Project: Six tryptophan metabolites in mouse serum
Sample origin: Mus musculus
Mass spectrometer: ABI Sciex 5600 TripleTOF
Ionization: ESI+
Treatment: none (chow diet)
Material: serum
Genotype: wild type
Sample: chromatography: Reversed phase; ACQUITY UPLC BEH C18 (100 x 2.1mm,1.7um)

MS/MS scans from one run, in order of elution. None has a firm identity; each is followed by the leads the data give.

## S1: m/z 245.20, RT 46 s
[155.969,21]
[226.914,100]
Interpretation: Reads as inorganic or metal-containing ion. This scan alone may not settle the call. Confidence 0.78.

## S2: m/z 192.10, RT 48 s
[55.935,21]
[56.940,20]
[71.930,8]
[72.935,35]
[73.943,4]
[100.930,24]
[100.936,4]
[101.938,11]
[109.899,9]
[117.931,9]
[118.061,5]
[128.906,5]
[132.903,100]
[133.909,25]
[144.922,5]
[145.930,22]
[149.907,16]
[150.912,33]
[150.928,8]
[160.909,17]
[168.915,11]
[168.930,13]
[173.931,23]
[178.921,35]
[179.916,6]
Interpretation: Reads as inorganic or metal-containing ion. Confidence 0.80.

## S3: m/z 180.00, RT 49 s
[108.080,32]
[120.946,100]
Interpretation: Reads as inorganic or metal-containing ion. This scan alone may not settle the call. Confidence 0.78.

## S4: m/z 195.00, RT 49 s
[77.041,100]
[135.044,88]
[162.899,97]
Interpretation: Reads as inorganic or metal-containing ion. This scan alone may not settle the call. Confidence 0.78.

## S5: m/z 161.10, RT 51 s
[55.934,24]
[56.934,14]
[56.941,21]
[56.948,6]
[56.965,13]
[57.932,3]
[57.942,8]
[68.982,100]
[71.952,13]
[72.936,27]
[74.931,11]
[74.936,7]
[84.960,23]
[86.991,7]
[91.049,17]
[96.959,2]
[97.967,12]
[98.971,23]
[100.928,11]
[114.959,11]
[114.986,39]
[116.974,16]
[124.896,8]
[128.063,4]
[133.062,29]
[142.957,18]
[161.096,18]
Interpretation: Reads as inorganic or metal-containing ion. This scan alone may not settle the call. Confidence 0.78.

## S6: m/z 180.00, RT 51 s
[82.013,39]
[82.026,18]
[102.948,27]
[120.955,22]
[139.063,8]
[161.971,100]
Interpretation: Reads as inorganic or metal-containing ion. This scan alone may not settle the call. Confidence 0.78.

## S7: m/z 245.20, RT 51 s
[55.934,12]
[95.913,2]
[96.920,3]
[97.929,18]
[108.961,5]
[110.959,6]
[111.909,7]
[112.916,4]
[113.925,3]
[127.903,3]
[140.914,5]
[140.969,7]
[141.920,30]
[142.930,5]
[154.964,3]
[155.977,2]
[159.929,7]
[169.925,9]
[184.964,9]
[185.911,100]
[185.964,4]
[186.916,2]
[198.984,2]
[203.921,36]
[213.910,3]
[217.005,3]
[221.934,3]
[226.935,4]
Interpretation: Reads as inorganic or metal-containing ion. Confidence 0.80.

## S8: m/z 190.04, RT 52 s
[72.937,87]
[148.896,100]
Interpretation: Reads as inorganic or metal-containing ion. This scan alone may not settle the call. Confidence 0.78.

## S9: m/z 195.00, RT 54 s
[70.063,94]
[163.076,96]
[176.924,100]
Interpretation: Reads as inorganic or metal-containing ion. This scan alone may not settle the call. Confidence 0.78.

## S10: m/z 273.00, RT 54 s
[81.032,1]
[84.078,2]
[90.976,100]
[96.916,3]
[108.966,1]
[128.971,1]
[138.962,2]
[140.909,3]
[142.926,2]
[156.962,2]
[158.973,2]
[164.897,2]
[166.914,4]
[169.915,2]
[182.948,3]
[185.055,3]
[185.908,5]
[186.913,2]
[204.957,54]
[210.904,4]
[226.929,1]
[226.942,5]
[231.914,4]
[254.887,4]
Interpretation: Reads as inorganic or metal-containing ion. Confidence 0.80.

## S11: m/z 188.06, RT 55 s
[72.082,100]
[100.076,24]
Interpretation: Reads as inorganic or metal-containing ion. This scan alone may not settle the call. Confidence 0.78.

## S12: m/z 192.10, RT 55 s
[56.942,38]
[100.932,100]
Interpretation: Reads as inorganic or metal-containing ion. This scan alone may not settle the call. Confidence 0.78.

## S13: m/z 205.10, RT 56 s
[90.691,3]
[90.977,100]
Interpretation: Reads as inorganic or metal-containing ion. This scan alone may not settle the call. Confidence 0.78.

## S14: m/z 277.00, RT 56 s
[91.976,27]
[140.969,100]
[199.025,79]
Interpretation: Reads as inorganic or metal-containing ion. This scan alone may not settle the call. Confidence 0.78.

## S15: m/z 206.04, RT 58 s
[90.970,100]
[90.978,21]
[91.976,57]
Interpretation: Reads as inorganic or metal-containing ion. This scan alone may not settle the call. Confidence 0.78.
